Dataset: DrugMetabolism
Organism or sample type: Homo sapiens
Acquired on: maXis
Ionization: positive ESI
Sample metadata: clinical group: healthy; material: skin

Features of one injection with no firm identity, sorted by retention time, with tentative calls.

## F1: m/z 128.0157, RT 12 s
strong (>30%): 110.0040 [C5H4NS+ (loss of H2O)] 128.0153 [C5H6NOS+ (precursor)]
medium (5-30%): 84.9548 100.0187 105.0000
weak (<5%): 82.0080 85.9568 86.9530 88.9481 102.9616 104.9690 111.0071 122.9695 123.0113
Assignment: [M+H]+ of C5H5NOS; best candidate, uncertain: Pyrithione, On1ccccc1=S. Class: Pyridines and derivatives. Estimated probability 0.65.
Structure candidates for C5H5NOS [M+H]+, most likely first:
65% Pyrithione, On1ccccc1=S
35% not listed

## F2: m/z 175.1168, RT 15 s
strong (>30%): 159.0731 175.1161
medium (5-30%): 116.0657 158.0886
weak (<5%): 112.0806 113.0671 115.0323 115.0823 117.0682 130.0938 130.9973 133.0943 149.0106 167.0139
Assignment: The ion is C6H15N4O2+.

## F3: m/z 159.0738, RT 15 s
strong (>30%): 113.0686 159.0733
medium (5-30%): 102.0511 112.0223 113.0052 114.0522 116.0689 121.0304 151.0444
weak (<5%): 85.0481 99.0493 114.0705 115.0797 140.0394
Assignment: Mass differences fit CH3NO to 114.0522, CH2O2 to 113.0686. Low-mass fragments fit 116.0689 C5H10NO2+. No confident formula. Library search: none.

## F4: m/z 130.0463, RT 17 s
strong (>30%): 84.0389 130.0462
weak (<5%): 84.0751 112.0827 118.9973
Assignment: The ion is C3H9NNaO3+. This scan alone may not settle the call.

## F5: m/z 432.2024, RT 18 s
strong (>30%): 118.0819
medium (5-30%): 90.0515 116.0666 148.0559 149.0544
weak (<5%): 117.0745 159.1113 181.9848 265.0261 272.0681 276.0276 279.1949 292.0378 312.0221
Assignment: Ion formula probably C23H30NO7+. This scan alone may not settle the call. Some main peaks are unassigned, so the spectrum may be mixed.

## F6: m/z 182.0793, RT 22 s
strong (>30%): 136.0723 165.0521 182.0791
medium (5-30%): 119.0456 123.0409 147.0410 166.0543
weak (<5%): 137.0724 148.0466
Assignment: Ion formula probably C9H12NO3+. This scan alone may not settle the call.

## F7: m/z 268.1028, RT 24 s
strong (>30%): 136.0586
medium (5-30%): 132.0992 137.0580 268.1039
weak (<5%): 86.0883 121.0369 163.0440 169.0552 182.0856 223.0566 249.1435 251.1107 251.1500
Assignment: Ion C10H14N5O4+, likely [M+H]+ of C10H13N5O4; structure open. This scan alone may not settle the call. Estimated probability 0.88.

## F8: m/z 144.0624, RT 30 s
strong (>30%): 98.0561 [C3H9NNaO+ (loss of CH2O2)] 144.0635 [C4H11NNaO3+ (precursor)]
medium (5-30%): 81.0634 99.0600 125.0192 125.0522 126.0341 126.0526 [C4H9NNaO2+ (loss of H2O)] 127.0296 132.0255
weak (<5%): 84.0424 [C2H7NNaO+ (loss of C2H4O2)] 85.0213 99.0372
Assignment: The ion is C4H11NNaO3+. This scan alone may not settle the call. Estimated probability 0.92.

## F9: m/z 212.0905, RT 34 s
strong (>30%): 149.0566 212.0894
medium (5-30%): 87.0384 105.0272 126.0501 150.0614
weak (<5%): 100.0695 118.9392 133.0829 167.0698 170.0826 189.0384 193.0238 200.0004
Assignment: Ion formula probably C10H14NO4+.

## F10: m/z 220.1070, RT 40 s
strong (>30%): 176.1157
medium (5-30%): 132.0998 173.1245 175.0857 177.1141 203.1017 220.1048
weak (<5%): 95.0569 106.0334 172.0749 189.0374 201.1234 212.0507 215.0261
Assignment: Mass differences fit CO2 to 176.1157, CH3NO to 175.0857. Candidate ion formulas, none certain: C11H14N3O2+ 0.70. Top candidate: [M+H]+ of C11H13N3O2. Assuming C11H14N3O2+: peaks explained: 176.1157 C10H14N3+, 175.0857 C10H11N2O+. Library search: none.

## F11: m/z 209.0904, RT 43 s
strong (>30%): 191.0795 [C8H12N2NaO2+ (loss of H2O)] 209.0888 [C8H14N2NaO3+ (precursor)]
medium (5-30%): 149.0560 [C7H10NaO2+ (loss of CH4N2O)] 192.0826
weak (<5%): 105.0300
Assignment: Ion formula probably C8H14N2NaO3+. This scan alone may not settle the call. Estimated probability 0.78.

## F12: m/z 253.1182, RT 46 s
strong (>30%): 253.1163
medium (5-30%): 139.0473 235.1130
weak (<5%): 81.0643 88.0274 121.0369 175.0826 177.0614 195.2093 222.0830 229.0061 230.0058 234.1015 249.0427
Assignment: Ion formula probably C12H17N2O4+. This scan alone may not settle the call.

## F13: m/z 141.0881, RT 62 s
strong (>30%): 97.0603 [C4H10NaO+ (loss of C2H4O)] 141.0878 [C6H14NaO2+ (precursor)]
medium (5-30%): 95.0804 96.9666 97.9859 99.0753 108.0278 113.0954 122.0268 122.9989 123.0783 [C6H12NaO+ (loss of H2O)] 124.0329 128.0424 135.0386
Assignment: Ion formula probably C6H14NaO2+. This scan alone may not settle the call. Estimated probability 0.76.
Structure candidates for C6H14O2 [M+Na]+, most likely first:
15% 2-Butoxyethanol, CCCCOCCO
85% not listed

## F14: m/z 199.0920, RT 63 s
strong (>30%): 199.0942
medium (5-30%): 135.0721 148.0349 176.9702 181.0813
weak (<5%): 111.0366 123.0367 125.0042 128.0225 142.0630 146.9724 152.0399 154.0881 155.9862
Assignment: Ion formula probably C8H16NaO4+. Another ion of the same compound would help confirm this.

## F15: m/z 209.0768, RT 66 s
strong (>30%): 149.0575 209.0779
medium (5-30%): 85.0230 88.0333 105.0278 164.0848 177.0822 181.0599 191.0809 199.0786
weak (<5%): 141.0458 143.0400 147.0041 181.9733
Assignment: Ion formula probably C9H14NaO4+. This scan alone may not settle the call.

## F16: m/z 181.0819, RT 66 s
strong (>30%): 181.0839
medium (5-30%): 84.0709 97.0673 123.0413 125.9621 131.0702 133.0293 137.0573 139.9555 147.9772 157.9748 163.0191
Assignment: Ion formula probably C8H14NaO3+. Another ion of the same compound would help confirm this.

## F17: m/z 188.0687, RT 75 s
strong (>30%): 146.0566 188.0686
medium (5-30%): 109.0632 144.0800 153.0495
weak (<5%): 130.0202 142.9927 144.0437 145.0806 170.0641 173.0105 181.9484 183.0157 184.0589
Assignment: The ion is C11H10NO2+. This scan alone may not settle the call.

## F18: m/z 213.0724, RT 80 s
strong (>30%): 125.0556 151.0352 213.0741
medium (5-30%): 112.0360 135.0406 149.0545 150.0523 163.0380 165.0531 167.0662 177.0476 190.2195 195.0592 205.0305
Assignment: Mass differences fit CH2O2 to 167.0662, CH2O2 + H2O to 149.0545. No confident formula. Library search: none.

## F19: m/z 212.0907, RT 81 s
strong (>30%): 149.0573 [C9H9O2+ (loss of CH5NO2)]
medium (5-30%): 105.0282 105.0607 125.0565 148.9340 150.0659 151.0379 [C8H7O3+ (loss of C2H7NO)] 165.0464 167.0655 168.0774 181.0814 195.0683 200.0524 212.0896 [C10H14NO4+ (precursor)]
Assignment: Ion formula probably C10H14NO4+. Estimated probability 0.61.

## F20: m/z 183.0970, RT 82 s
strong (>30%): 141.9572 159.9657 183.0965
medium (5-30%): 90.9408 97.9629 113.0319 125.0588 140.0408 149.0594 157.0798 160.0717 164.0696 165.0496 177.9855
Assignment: Reads as inorganic or metal-containing ion. This scan alone may not settle the call. Estimated probability 0.78.

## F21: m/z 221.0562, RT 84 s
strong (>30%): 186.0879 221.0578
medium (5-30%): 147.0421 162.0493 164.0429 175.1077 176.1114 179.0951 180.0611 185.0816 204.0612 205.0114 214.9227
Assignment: The ion is C10H10ClN4+. This scan alone may not settle the call.

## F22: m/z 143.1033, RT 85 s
strong (>30%): 125.0926 [C6H14NaO+ (loss of H2O)] 143.1036 [C6H16NaO2+ (precursor)]
medium (5-30%): 85.0605 97.0958 107.0801
weak (<5%): 81.0633 83.0414 83.0806 98.1114 108.0861 125.0588 126.0972 127.0514
Assignment: Ion formula probably C6H16NaO2+. Another ion of the same compound would help confirm this. Estimated probability 0.74.

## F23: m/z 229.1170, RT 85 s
strong (>30%): 183.1115 [C9H15N2O2+ (loss of CH2O2)]
medium (5-30%): 105.0322 [C7H5O+] 116.0658 121.0634 [C8H9O+] 149.0567 [C4H9N2O4+ (loss of C6H8)] 161.0447 169.0833 171.0856 184.1103 186.9482 209.0923 211.0962 212.0919 [C10H14NO4+ (loss of NH3)] 229.1143
Assignment: Ion C10H17N2O4+, likely [M+H]+ of C10H16N2O4; structure open. Class: Carboxylic acids and derivatives. This scan alone may not settle the call. Estimated probability 0.82.
Structure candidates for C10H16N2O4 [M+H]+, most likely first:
24% Pyroglutamylvaline, CC(C)C(NC(=O)C1CCC(=O)N1)C(=O)O
76% not listed

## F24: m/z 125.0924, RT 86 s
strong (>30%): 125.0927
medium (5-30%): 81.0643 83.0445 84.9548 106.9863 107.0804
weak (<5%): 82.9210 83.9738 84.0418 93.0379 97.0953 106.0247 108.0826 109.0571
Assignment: Ion formula probably C6H14NaO+. This scan alone may not settle the call.

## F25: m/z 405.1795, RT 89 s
strong (>30%): 245.0680 [C16H9N2O+] 263.0806 [C16H11N2O2+] 359.1769 [C23H23N2O2+ (loss of CH2O2)]
medium (5-30%): 199.0645 217.0743 [C15H9N2+] 218.0791 235.0864 [C15H11N2O+] 323.1519 [C23H19N2+ (loss of CH6O4)] 341.1588 360.1750 405.1825 [C24H25N2O4+ (precursor)]
weak (<5%): 266.0609 324.0946 342.1672
Assignment: Ion formula probably C24H25N2O4+. This scan alone may not settle the call. Estimated probability 0.78.

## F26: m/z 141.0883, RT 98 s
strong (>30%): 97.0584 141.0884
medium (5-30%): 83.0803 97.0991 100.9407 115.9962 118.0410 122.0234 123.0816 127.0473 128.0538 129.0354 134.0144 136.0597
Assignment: Ion formula probably C6H14NaO2+. This scan alone may not settle the call. Some main peaks are unassigned, so the spectrum may be mixed.

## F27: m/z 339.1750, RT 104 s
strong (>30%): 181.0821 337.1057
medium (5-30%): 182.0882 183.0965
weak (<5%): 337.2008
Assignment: Ion formula probably C16H28NaO6+. Some main peaks are unassigned, so the spectrum may be mixed.

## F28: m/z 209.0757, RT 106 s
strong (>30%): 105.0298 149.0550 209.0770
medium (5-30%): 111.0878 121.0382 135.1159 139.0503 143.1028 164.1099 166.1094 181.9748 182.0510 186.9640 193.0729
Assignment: Mass differences fit C2H4O2 to 149.0550. No confident formula. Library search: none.

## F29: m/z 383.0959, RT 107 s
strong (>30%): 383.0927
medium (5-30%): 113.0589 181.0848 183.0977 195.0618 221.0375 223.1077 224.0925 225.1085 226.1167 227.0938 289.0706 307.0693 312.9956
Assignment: Ion formula probably C15H20NaO10+. This scan alone may not settle the call.
